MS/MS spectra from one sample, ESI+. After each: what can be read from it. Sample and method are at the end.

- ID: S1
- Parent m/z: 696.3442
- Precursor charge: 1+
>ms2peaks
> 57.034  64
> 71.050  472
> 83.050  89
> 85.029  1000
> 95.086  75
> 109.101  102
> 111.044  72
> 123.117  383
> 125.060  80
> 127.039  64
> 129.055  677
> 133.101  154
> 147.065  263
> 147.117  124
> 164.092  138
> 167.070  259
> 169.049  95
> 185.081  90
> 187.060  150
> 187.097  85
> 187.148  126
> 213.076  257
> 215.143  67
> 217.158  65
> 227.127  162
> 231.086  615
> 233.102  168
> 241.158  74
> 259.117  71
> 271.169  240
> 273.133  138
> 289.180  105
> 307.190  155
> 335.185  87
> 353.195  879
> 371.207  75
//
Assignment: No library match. No confident formula. Fragments with one fitting formula: 169.049 C8H9O4+, 164.092 C6H14NO4+, 147.117 C11H15+, 147.065 C6H11O4+, 133.101 C10H13+, 129.055 C6H9O3+, 127.039 C6H7O3+, 125.060 C7H9O2+, 123.117 C9H15+, 111.044 C6H7O2+, 109.101 C8H13+, 95.086 C7H11+. It comes off at 4.0 min.

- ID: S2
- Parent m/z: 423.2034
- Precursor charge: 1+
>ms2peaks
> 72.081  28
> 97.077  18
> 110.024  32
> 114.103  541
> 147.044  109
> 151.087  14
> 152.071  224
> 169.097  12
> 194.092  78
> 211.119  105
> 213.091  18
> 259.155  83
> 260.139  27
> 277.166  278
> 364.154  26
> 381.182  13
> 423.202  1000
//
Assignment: Best ion formula, uncertain: C23H27N4O4+. Estimated probability 0.51. It comes off at 4.4 min.
Peaks:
- 72.081 = C4H10N+
- 110.024 = C5H4NO2+
- 114.103 = C5H12N3+
- 147.044 = C9H7O2+
- 152.071 = C8H10NO2+
- 194.092 = C9H12N3O2+
- 211.119 = C9H15N4O2+
- 259.155 = C14H19N4O+
- 260.139 = C14H18N3O2+
- 277.166 = C14H21N4O2+
- 364.154 = C22H22NO4+ (loss of CH5N3)
- 423.202 = precursor

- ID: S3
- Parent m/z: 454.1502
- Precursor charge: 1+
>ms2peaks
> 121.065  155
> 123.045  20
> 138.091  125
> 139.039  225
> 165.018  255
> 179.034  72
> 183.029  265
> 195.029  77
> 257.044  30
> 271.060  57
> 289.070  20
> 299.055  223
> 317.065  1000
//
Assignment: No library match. Candidate ion formulas, none certain: C24H24NO8+ 0.55. Assuming C24H24NO8+: fragment formulas: 317.065 C16H13O7+, 299.055 C16H11O6+, 271.060 C15H11O5+, 195.029 C9H7O5+, 183.029 C8H7O5+, 179.034 C9H7O4+, 165.018 C8H5O4+, 139.039 C7H7O3+, 138.091 C8H12NO+, 121.065 C8H9O+. It comes off at 4.1 min.

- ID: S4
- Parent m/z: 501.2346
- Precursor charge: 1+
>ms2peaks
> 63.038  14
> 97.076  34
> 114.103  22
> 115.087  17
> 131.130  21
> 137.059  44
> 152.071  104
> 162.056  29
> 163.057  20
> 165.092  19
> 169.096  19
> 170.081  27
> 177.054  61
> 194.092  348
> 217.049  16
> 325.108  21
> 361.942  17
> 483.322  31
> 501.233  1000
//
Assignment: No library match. No confident formula. Fragments with one fitting formula: 170.081 C8H12NO3+, 152.071 C8H10NO2+, 114.103 C5H12N3+, 97.076 C5H9N2+. It comes off at 4.0 min.

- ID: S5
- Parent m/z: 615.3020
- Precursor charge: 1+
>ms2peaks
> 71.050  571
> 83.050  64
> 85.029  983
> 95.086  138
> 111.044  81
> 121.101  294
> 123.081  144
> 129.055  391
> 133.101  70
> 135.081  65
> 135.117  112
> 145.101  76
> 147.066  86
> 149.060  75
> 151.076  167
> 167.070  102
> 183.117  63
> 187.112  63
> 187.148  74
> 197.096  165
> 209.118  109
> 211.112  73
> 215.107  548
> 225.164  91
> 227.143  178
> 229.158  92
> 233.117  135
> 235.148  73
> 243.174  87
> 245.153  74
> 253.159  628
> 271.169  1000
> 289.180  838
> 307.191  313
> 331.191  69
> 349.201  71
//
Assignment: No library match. No confident formula. Fragments with one fitting formula: 151.076 C9H11O2+, 145.101 C11H13+, 135.117 C10H15+, 135.081 C9H11O+, 133.101 C10H13+, 129.055 C6H9O3+, 123.081 C8H11O+, 121.101 C9H13+, 111.044 C6H7O2+. It comes off at 4.0 min.

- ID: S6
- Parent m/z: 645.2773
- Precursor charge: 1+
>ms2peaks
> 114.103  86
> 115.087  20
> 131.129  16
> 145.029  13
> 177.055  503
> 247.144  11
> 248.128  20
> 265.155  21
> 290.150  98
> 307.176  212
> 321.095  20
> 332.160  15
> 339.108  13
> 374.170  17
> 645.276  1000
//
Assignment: Ion C31H41N4O11+, likely [M+H]+ of C31H40N4O11; structure open. A better scan would help confirm this. Estimated probability 0.87. It comes off at 4.4 min.
Peaks:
- 114.103 = C5H12N3+
- 115.087 = C5H11N2O+
- 177.055 = C10H9O3+
- 265.155 = C14H21N2O3+
- 290.150 = C15H20N3O3+
- 307.176 = C15H23N4O3+
- 645.276 = precursor
Candidates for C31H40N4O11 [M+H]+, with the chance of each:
- 0.13 COc1cc(C=CC(=O)OCC2OC(Oc3ccc(C=CC(=O)NCCCCNC(=N)N)cc3)C(O)C(O)C2O)cc(OC)c1O (in silico)
- 0.87 not listed

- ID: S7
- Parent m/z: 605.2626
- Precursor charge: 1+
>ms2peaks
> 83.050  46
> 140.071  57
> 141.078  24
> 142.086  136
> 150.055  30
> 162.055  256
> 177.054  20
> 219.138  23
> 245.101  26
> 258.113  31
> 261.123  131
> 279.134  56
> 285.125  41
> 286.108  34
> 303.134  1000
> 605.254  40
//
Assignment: Best ion formula, uncertain: C32H37N4O8+. A better scan would help confirm this. Estimated probability 0.75. It comes off at 4.2 min.
Peaks:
- 83.050 = C5H7O+
- 140.071 = C7H10NO2+
- 142.086 = C7H12NO2+
- 162.055 = C9H8NO2+
- 261.123 = C14H17N2O3+
- 279.134 = C14H19N2O4+
- 303.134 = C16H19N2O4+
- 605.254 = precursor

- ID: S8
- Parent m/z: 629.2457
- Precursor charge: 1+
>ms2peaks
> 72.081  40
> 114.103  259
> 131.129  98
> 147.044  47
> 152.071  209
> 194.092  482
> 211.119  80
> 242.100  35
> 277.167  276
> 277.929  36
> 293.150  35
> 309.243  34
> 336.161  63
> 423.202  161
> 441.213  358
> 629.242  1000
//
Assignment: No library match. No confident formula. Fragments with one fitting formula: 152.071 C8H10NO2+, 131.129 C5H15N4+, 114.103 C5H12N3+. It comes off at 4.2 min.

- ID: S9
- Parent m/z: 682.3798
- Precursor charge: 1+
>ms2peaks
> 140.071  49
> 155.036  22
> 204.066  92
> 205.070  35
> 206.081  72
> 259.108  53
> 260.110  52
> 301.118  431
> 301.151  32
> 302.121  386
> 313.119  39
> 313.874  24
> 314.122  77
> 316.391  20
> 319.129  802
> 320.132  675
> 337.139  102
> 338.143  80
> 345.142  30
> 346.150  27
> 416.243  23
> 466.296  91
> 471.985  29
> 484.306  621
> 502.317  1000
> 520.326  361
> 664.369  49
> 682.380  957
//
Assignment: Best ion formula, uncertain: C35H56NO12+. Estimated probability 0.57. It comes off at 4.1 min.
Peaks:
- 140.071 = C7H10NO2+
- 204.066 = C11H10NO3+
- 206.081 = C11H12NO3+
- 484.306 = C29H42NO5+
- 502.317 = C29H44NO6+
- 520.326 = C29H46NO7+
- 664.369 = C35H54NO11+ (loss of H2O)
- 682.380 = precursor

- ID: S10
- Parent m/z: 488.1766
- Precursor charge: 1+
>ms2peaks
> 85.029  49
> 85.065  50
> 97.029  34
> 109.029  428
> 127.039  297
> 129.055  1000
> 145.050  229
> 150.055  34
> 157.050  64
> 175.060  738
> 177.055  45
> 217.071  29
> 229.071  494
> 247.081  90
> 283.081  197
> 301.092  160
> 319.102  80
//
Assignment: Best ion formula, uncertain: C21H30NO12+. Estimated probability 0.59. It comes off at 4.0 min.
Peaks:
- 85.029 = C4H5O2+
- 85.065 = C5H9O+
- 109.029 = C6H5O2+
- 127.039 = C6H7O3+
- 129.055 = C6H9O3+
- 145.050 = C6H9O4+
- 157.050 = C7H9O4+
- 175.060 = C7H11O5+
- 177.055 = C10H9O3+
- 229.071 = C10H13O6+
- 247.081 = C10H15O7+
- 283.081 = C13H15O7+
- 301.092 = C13H17O8+
- 319.102 = C13H19O9+

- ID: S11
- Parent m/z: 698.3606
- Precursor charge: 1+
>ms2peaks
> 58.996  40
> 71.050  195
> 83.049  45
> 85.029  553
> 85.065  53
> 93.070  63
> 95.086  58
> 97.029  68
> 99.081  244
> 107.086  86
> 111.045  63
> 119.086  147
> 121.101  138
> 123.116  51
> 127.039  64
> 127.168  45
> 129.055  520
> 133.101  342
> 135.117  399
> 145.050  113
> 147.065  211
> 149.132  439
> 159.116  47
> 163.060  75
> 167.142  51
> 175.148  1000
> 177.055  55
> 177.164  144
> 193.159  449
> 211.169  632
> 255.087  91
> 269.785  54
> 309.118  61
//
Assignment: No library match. No confident formula. Fragments with one fitting formula: 163.060 C6H11O5+, 149.132 C11H17+, 147.065 C6H11O4+, 145.050 C6H9O4+, 135.117 C10H15+, 133.101 C10H13+, 129.055 C6H9O3+, 127.039 C6H7O3+, 121.101 C9H13+, 119.086 C9H11+, 107.086 C8H11+, 99.081 C6H11O+, 97.029 C5H5O2+, 95.086 C7H11+, 85.065 C5H9O+. It comes off at 4.3 min.

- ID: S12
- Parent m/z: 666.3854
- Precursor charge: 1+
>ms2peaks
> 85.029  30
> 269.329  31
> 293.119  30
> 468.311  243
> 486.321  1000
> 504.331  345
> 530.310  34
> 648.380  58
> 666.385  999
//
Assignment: Best ion formula, uncertain: C35H56NO11+. Estimated probability 0.51. It comes off at 4.4 min.
Peaks:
- 468.311 = C29H42NO4+
- 486.321 = C29H44NO5+
- 504.331 = C29H46NO6+
- 666.385 = precursor

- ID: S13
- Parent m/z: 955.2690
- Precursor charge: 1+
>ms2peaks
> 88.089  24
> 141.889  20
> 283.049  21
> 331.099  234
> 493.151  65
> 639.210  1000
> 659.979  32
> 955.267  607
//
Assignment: Ion C40H52NaO25+, likely [M+Na]+ of C40H52O25; structure open. Estimated probability 0.74. It comes off at 4.2 min.
Peaks:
- 331.099 = C12H20NaO9+
- 639.210 = C24H40NaO18+
- 955.267 = precursor
Candidates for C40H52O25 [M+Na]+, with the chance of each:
- 0.05 COc1cc(-c2oc3cc(O)cc(O)c3c(=O)c2OC2OC(COC3OC(C)C(O)C(O)C3O)C(O)C(O)C2OC2OC(C)C(O)C(OC3OC(CO)C(O)C(O)C3O)C2O)ccc1O
- 0.05 COc1cc(O)c2c(=O)c(OC3OC(COC4OC(C)C(O)C(OC5OC(C)C(OC6OC(CO)C(O)C(O)C6O)C(O)C5O)C4O)C(O)C(O)C3O)c(-c3ccc(O)c(O)c3)oc2c1 (in silico)
- 0.90 not listed

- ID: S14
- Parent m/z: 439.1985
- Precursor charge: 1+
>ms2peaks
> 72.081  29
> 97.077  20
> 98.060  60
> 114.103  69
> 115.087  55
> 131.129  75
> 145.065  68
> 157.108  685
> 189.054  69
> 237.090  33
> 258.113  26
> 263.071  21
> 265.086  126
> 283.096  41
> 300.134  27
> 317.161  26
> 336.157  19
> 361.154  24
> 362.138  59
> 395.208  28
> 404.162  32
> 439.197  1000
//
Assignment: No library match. Candidate ion formulas, none certain: C23H27N4O5+ 0.22. Fragments with one fitting formula: 157.108 C6H13N4O+, 131.129 C5H15N4+, 115.087 C5H11N2O+, 114.103 C5H12N3+, 98.060 C5H8NO+. It comes off at 4.3 min.

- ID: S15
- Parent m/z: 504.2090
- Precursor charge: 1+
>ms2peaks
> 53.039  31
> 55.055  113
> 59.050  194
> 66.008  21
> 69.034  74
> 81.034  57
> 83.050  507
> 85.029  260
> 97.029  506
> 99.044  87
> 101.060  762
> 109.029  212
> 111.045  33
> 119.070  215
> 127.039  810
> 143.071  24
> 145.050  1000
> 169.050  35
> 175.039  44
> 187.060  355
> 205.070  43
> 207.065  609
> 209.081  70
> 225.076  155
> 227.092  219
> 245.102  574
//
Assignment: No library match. No confident formula. Fragments with one fitting formula: 145.050 C6H9O4+, 127.039 C6H7O3+, 119.070 C5H11O3+, 109.029 C6H5O2+, 101.060 C5H9O2+, 99.044 C5H7O2+, 97.029 C5H5O2+. It comes off at 4.3 min.

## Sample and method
Species: Praecereus saxicola
Instrument: Orbitrap Fusion
Material: leaf
Setting: botanical garden, adult live plants
Study: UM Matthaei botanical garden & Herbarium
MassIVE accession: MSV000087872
